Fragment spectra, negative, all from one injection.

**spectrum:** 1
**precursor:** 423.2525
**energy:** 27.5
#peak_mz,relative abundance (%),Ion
78.9590,39.31,O3P-
96.9694,4.40,H2O4P-
150.9804,1.80,
152.9958,100.00,C3H6O5P-
171.0059,2.40,
269.2484,4.30,C17H33O2-
423.2522,42.70,C20H40O7P- precursor
$$$$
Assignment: A weak lead: LPA 17:0, C20H41O7P, [M-H]-.

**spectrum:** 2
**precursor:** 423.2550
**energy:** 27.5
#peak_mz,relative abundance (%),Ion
83.0502,11.70,C5H7O-
152.9959,9.20,
163.0399,7.80,C9H7O3-
215.0715,14.50,C13H11O3-
217.0873,8.70,C13H13O3-
284.1426,6.90,C18H20O3-•
287.1654,15.80,C18H23O3-
327.1967,9.80,C21H27O3- (C6H8O lost)
339.1962,8.10,C22H27O3- (C5H8O lost)
423.2531,100.00,C27H35O4- precursor
$$$$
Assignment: Tentative composition C27H35O4-.

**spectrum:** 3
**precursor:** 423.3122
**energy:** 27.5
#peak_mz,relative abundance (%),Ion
67.0553,14.40,C5H7-
71.0503,1.00,
109.0651,1.30,
111.0451,4.00,C6H7O2-
184.0436,1.00,
267.2694,11.80,C18H35O-
315.7421,1.20,
319.3015,1.40,C22H39O-
379.3224,33.50,C24H43O3- (CO2 lost)
423.3120,100.00,C25H43O5- precursor
$$$$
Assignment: Tentative composition C25H43O5-.
Possible structures for C25H44O5 [M-H]- (probability): CC(C(=O)O)C1CCC(C)(CCC2(C)C(C)CCC3(C)C(C)(C)CCCC23O)OO1: 13%; mycaperoxide B, CC(C(=O)O)C1CCC(C)(CCC2(O)C(C)CCC3(C)C(C)(C)CCCC23C)OO1: 6%; none of these: 81%

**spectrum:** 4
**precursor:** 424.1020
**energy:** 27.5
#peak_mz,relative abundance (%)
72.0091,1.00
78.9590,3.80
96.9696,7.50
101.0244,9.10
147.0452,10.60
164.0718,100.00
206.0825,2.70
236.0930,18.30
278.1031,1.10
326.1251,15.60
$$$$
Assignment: Precursor loses H3PO4 to 326.1251. By mass alone: 101.0244 C4H5O3-. Candidate ion formulas, none certain: C15H23NO11P- (100% of fragment height). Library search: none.

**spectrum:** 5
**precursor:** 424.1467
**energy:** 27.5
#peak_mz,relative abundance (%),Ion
59.0138,100.00,C2H3O2-
61.9884,50.49,
71.0138,24.60,C3H3O2-
89.0247,6.80,C3H5O3-
100.8904,6.10,
101.8779,5.40,
357.0514,6.90,
357.3421,6.80,
364.1260,22.50,C14H22NO10- (C2H4O2 lost)
364.2066,9.00,
$$$$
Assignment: Tentative composition C16H26NO12-.

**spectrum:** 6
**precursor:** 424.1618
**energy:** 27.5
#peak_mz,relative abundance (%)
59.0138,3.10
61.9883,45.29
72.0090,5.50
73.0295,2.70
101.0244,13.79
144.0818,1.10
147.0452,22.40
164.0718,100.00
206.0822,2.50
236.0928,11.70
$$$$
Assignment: Candidate ion formulas, none certain: C20H26NO9- (100% of fragment height); C21H30NO4S2- (100% of fragment height). If C20H26NO9-: assigned ions: 236.0928 C12H14NO4-, 164.0718 C9H10NO2-, 147.0452 C9H7O2-, 101.0244 C4H5O3-, 72.0090 C2H2NO2-. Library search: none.

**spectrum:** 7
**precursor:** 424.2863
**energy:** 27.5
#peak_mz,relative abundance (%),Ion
58.0296,4.00,C2H4NO-
72.0090,6.00,C2H2NO2-
91.0552,15.30,C7H7-
147.0452,33.20,C9H7O2-
164.0717,67.82,C9H10NO2-
424.2864,100.00,C27H38NO3- precursor
$$$$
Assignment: A weak lead: FA 18:3 amide of phenylalanine, C27H39NO3, [M-H]-.

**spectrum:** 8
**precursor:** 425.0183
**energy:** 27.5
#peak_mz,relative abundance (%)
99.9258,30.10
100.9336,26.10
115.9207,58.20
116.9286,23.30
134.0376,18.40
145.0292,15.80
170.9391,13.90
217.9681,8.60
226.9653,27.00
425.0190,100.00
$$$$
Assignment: Reads as inorganic or metal-containing ion.

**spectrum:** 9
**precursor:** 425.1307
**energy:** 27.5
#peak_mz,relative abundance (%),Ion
59.0138,31.30,C2H3O2-
71.0137,12.30,C3H3O2-
75.0087,60.79,C2H3O3-
89.0243,14.70,C3H5O3-
101.0244,14.90,C4H5O3-
113.0244,6.00,C5H5O3-
115.0400,18.70,C5H7O3-
119.0349,6.20,C4H7O4-
365.1832,6.30,
425.1299,100.00,C16H25O13- precursor
$$$$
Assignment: Ion C16H25O13-, likely [M-H]- of C16H26O13; structure open.

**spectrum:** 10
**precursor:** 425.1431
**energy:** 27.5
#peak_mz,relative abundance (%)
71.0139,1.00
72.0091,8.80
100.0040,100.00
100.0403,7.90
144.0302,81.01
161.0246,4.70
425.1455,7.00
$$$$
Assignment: By mass alone: 100.0403 C4H6NO2-, 100.0040 C3H2NO3-, 72.0091 C2H2NO2-. No confident formula. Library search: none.

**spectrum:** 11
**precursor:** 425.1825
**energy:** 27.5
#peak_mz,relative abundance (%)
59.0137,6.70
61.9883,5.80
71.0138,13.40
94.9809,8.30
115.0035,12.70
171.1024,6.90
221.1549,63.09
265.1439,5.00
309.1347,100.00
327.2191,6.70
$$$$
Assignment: By mass alone: 115.0035 C4H3O4-, 71.0138 C3H3O2-, 59.0137 C2H3O2-. Candidate ion formulas, none certain: C22H25N4O5- (81% of fragment height). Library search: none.

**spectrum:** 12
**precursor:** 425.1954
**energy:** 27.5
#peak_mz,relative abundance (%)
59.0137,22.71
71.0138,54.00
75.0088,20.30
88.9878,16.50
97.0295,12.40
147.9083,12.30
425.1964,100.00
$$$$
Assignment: By mass alone: 97.0295 C5H5O2-, 75.0088 C2H3O3-, 71.0138 C3H3O2-, 59.0137 C2H3O2-. Candidate ion formulas, none certain: C18H34O9P- (87% of fragment height); C25H29O6- (87% of fragment height). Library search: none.

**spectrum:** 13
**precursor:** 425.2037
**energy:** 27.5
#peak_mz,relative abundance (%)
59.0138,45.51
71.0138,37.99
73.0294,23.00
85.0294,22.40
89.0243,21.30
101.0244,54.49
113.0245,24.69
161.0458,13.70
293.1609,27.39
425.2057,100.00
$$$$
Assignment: Precursor loses C5H8O4 to 293.1609. By mass alone: 161.0458 C6H9O5-, 113.0245 C5H5O3-, 101.0244 C4H5O3-, 89.0243 C3H5O3-, 85.0294 C4H5O2-, 73.0294 C3H5O2-, 71.0138 C3H3O2-, 59.0138 C2H3O2-. Candidate ion formulas, none certain: C19H29N4O7- (100% of fragment height). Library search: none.

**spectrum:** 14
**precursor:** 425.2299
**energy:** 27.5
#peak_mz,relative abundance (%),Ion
70.0297,11.80,C3H4NO-
96.0090,20.70,C4H2NO2-
114.0196,21.70,C4H4NO3-
131.0462,18.51,C4H7N2O3-
249.1855,8.40,C16H25O2-
266.2127,30.20,C16H28NO2-
292.1921,28.59,C17H26NO3-
310.2014,10.30,C17H28NO4-
407.2181,10.80,C21H31N2O6- (H2O lost)
425.2296,100.00,C21H33N2O7- precursor
$$$$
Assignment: Tentative composition C21H33N2O7-.

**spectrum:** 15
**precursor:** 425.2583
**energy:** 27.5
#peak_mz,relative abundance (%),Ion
61.9882,2.00,
79.9575,2.00,
94.9813,0.50,
96.9600,41.99,HO4S-
108.0451,0.50,
122.9759,3.20,C2H3O4S-
230.7534,0.60,
279.2334,0.50,
425.2583,100.00,C20H41O7S- precursor
$$$$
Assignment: Tentatively 2-[2-(2-tetradecoxyethoxy)ethoxy]ethyl hydrogen sulfate, CCCCCCCCCCCCCCOCCOCCOCCOS(=O)(=O)O or a related isomer (C20H42O7S, [M-H]-). Likely class: Organic sulfuric acids and derivatives.
Possible structures for C20H42O7S [M-H]- (probability): 2-[2-(2-tetradecoxyethoxy)ethoxy]ethyl hydrogen sulfate, CCCCCCCCCCCCCCOCCOCCOCCOS(=O)(=O)O: 51%; none of these: 49%

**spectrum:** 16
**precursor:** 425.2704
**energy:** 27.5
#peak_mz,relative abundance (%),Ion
147.0450,2.40,C9H7O2-
152.9962,2.00,
175.0406,8.50,C10H7O3-
176.0481,4.70,C10H8O3-•
187.0401,7.10,C11H7O3-
229.0870,5.20,C14H13O3-
302.1525,15.70,C18H22O4-•
303.1613,8.40,C18H23O4-
356.1998,2.10,C22H28O4-•
425.2704,100.00,C27H37O4- precursor
$$$$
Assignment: Ion C27H37O4-, likely [M-H]- of C27H38O4; structure open.

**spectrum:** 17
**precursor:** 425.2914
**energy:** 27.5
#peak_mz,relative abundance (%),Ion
74.0247,15.41,
83.0502,23.40,C5H7O-
93.0345,100.00,C6H5O-
111.0451,58.30,C6H7O2-
137.0245,77.98,C7H5O3-
143.1190,24.00,
155.0351,66.41,C7H7O4-
269.2489,61.08,C17H33O2-
381.3392,17.00,
425.2910,85.60,C24H41O6- precursor
$$$$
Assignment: Tentative composition C24H41O6-.

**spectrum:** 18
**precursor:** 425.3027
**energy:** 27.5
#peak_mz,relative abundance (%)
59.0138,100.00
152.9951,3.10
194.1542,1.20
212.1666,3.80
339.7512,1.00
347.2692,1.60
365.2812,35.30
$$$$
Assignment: Precursor loses C2H4O2 to 365.2812. By mass alone: 59.0138 C2H3O2-. Candidate ion formulas, none certain: C23H41N2O5- (83% of fragment height). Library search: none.

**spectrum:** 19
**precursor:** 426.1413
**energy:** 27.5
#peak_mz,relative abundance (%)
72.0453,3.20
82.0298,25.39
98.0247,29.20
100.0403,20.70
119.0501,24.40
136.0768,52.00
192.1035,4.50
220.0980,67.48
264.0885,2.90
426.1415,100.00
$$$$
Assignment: Candidate ion formulas, none certain: C19H24NO10- (86% of fragment height). Top candidate: [M-H]- of C19H25NO10. If C19H24NO10-: assigned ions: 264.0885 C13H14NO5-, 220.0980 C12H14NO3-, 192.1035 C11H14NO2-, 136.0768 C8H10NO-, 119.0501 C8H7O-, 100.0403 C4H6NO2-, 98.0247 C4H4NO2-, 82.0298 C4H4NO-, 72.0453 C3H6NO-. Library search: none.

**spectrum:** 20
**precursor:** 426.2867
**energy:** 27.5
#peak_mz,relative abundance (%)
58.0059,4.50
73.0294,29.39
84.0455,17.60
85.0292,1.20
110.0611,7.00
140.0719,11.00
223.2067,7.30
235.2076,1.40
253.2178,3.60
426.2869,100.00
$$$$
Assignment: Precursor loses C8H13NO5 to 223.2067. Candidate ion formulas, none certain: C23H40NO6- (78% of fragment height). If C23H40NO6-: peaks explained: 253.2178 C16H29O2-, 235.2076 C16H27O-, 223.2067 C15H27O-, 140.0719 C7H10NO2-, 110.0611 C6H8NO-, 85.0292 C4H5O2-, 84.0455 C4H6NO-, 73.0294 C3H5O2-. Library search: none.

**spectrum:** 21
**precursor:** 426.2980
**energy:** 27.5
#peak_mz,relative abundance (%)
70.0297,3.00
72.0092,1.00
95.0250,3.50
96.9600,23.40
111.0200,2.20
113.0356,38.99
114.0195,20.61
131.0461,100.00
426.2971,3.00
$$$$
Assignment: By mass alone: 114.0195 C4H4NO3-, 113.0356 C4H5N2O2-. No confident formula. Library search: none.

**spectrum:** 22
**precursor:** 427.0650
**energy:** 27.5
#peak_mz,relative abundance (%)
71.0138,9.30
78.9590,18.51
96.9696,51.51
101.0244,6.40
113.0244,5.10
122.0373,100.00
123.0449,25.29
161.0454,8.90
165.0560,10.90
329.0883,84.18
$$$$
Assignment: Precursor loses H3PO4 to 329.0883. Candidate ion formulas, none certain: C14H20O13P- (95% of fragment height). Top candidate: [M-H]- of C14H21O13P. If C14H20O13P-: assigned ions: 329.0883 C14H17O9-, 165.0560 C9H9O3-, 161.0454 C6H9O5-, 123.0449 C7H7O2-, 113.0244 C5H5O3-, 101.0244 C4H5O3-, 96.9696 H2O4P-, 78.9590 O3P-, 71.0138 C3H3O2-. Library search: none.

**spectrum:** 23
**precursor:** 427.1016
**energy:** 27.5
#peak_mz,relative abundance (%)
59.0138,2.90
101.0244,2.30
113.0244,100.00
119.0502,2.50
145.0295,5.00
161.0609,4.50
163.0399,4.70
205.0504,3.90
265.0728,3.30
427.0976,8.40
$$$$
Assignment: Candidate ion formulas, none certain: C15H24O12P- (100% of fragment height); C22H19O9- (100% of fragment height). If C15H24O12P-: assigned ions: 163.0399 C9H7O3-, 161.0609 C10H9O2-, 145.0295 C9H5O2-, 113.0244 C5H5O3-. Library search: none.

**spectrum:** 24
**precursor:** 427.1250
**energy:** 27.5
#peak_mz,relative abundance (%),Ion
108.0217,10.40,C6H4O2-•
123.0451,18.60,C7H7O2-
152.0116,42.31,C7H4O4-•
167.0350,100.00,C8H7O4-
$$$$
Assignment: Tentative composition C19H23O11-.

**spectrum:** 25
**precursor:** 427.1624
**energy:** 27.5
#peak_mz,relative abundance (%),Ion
99.0200,37.30,C3H3N2O2-
113.0356,5.90,C4H5N2O2-
116.9285,4.90,
151.0876,44.70,C8H11N2O-
180.0666,4.40,C9H10NO3-
190.0989,8.60,C10H12N3O-
218.0941,4.20,C11H12N3O2-
219.0778,7.30,C11H11N2O3-
383.1736,5.70,C20H23N4O4- (CO2 lost)
427.1625,100.00,C21H23N4O6- precursor
$$$$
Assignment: Tentative composition C21H23N4O6-.

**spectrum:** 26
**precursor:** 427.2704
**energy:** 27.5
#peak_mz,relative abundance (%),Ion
59.0139,100.00,C2H3O2-
62.9547,1.40,
115.0764,1.60,
260.2180,1.60,
293.2127,9.10,C18H29O3-
368.2689,1.70,
$$$$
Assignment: Tentative composition C23H39O7-.

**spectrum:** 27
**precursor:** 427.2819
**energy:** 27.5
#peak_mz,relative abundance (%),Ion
96.0092,52.20,C4H2NO2-
114.0195,30.30,C4H4NO3-
131.0463,20.20,C4H7N2O3-
182.1549,20.50,C11H20NO-
197.1188,17.70,C11H17O3-
200.1296,19.20,C10H18NO3-
211.1344,17.90,C12H19O3-
214.1451,63.38,C11H20NO3-
228.1606,62.30,C12H22NO3-
427.2817,100.00,C22H39N2O6- precursor
$$$$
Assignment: Ion C22H39N2O6-, likely [M-H]- of C22H40N2O6; structure open.
Possible structures for C22H40N2O6 [M-H]- (probability): NC(=O)CC(NC(=O)CCCCCCCCCCCCCCCCC(=O)O)C(=O)O (in silico): 11%; none of these: 89%

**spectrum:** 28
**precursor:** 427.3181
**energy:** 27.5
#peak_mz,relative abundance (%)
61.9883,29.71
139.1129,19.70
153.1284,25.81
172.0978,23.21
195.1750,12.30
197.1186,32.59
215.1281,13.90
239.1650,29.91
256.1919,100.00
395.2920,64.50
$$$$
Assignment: Precursor loses CH4O to 395.2920. Candidate ion formulas, none certain: C23H43N2O5- (90% of fragment height). If C23H43N2O5-: peaks explained: 395.2920 C22H39N2O4-, 256.1919 C14H26NO3-, 239.1650 C14H23O3-, 215.1281 C11H19O4-, 197.1186 C11H17O3-, 195.1750 C13H23O-, 172.0978 C8H14NO3-, 153.1284 C10H17O-, 139.1129 C9H15O-. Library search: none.

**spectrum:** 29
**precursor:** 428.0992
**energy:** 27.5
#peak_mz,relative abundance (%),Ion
123.0451,64.21,C7H7O2-
160.0405,14.20,C9H6NO2-
162.0560,28.00,C9H8NO2-
181.0507,77.29,C9H9O4-
188.0354,59.28,C10H6NO3-
190.0508,46.80,C10H8NO3-
218.0459,100.00,C11H8NO4-
269.0464,9.80,C15H9O5-
354.0985,16.89,C19H16NO6- (C2H2O3 lost)
428.0993,10.30,C21H18NO9- precursor
$$$$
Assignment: [M-H]- of C21H19NO9, probably O=C(OC1C(O)C(O)C(O)C2NC(=O)c3c(cc4c(c3O)OCO4)C21)c1ccccc1.
Possible structures for C21H19NO9 [M-H]- (probability): O=C(OC1C(O)C(O)C(O)C2NC(=O)c3c(cc4c(c3O)OCO4)C21)c1ccccc1: 70%; none of these: 30%

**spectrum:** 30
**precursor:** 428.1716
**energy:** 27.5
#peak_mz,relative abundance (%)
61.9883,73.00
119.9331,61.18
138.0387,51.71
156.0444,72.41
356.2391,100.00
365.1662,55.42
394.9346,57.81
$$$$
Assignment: Tentative composition C23H26NO7-.

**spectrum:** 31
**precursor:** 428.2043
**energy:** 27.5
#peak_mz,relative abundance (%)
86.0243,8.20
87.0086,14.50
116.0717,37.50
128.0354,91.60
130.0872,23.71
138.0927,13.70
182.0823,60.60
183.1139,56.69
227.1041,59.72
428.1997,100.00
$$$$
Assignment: Candidate ion formulas, none certain: C19H30N3O8- (84% of fragment height). Top candidate: [M-H]- of C19H31N3O8. If C19H30N3O8-: fragment formulas: 227.1041 C10H15N2O4-, 183.1139 C9H15N2O2-, 182.0823 C9H12NO3-, 138.0927 C8H12NO-, 130.0872 C6H12NO2-, 128.0354 C5H6NO3-, 116.0717 C5H10NO2-, 87.0086 C3H3O3-, 86.0243 C3H4NO2-. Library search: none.

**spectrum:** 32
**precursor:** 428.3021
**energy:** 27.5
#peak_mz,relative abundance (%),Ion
78.9591,1.10,
96.9695,1.30,
99.0813,1.90,
114.0923,1.50,
116.0716,100.00,C5H10NO2-
125.0964,1.20,
226.1808,1.70,
238.2175,1.90,
249.7872,1.10,
428.3020,84.52,C23H42NO6- precursor
$$$$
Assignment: Ion C23H42NO6-, likely [M-H]- of C23H43NO6; structure open.

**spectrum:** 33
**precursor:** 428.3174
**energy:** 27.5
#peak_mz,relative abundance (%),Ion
58.0299,1.20,
59.0136,1.10,
91.0553,9.90,C7H7-
116.9286,14.60,
117.9286,6.70,
124.9829,1.10,
147.0453,22.71,C9H7O2-
164.0717,60.69,C9H10NO2-
280.2648,6.80,C18H34NO-
428.3172,100.00,C27H42NO3- precursor
$$$$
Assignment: A weak lead: FA 18:1 amide of phenylalanine, C27H43NO3, [M-H]-.

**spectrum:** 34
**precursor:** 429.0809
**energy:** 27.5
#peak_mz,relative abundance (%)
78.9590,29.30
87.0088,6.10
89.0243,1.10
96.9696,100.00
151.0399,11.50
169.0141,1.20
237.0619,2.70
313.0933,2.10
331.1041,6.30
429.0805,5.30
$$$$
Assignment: Candidate ion formulas, none certain: C14H22O13P- (95% of fragment height). If C14H22O13P-: assigned ions: 331.1041 C14H19O9-, 151.0399 C8H7O3-, 96.9696 H2O4P-, 87.0088 C3H3O3-, 78.9590 O3P-. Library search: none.

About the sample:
Species named by the depositors: Coptis chinensis
Mass spectrometer: Q Exactive
Dataset: Reference metabolome of Coptis chinensis, several tissues, redundant spectra removed
